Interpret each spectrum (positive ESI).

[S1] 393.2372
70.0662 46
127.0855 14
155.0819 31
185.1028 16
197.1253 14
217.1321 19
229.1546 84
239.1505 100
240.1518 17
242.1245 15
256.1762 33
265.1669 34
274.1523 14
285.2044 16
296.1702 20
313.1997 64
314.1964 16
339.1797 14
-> Not annotated. Retention time: 240 s.

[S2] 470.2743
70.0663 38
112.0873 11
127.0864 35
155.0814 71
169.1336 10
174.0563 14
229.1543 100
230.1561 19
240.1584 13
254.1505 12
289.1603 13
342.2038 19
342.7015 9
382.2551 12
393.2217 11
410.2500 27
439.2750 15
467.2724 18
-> Unassigned. Retention time: 247 s.

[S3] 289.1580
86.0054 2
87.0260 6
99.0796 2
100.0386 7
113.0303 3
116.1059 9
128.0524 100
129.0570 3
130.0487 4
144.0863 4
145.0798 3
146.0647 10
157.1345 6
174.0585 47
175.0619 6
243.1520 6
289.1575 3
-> C13H25N2O3S+; most likely C13H24N2O3S as [M+H]+. No structure assigned. Class: Carboxylic acids and derivatives. This scan alone may not settle the call. (p = 0.88). Retention time: 247 s.
Chance of each structure for C13H24N2O3S [M+H]+: CCCCCC(=O)NCC1NC(C(=O)O)C(C)(C)S1 (in silico): 0.10; not listed: 0.90

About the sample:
Source given for the study: food metagenome
MS platform: maXis
Study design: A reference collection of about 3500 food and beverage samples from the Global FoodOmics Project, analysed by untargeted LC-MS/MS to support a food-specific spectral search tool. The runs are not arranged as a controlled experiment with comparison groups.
Extract: ethanol
Material: food and beverage
Method: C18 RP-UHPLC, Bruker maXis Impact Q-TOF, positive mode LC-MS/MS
Study: Global Foodomics dataset 3500
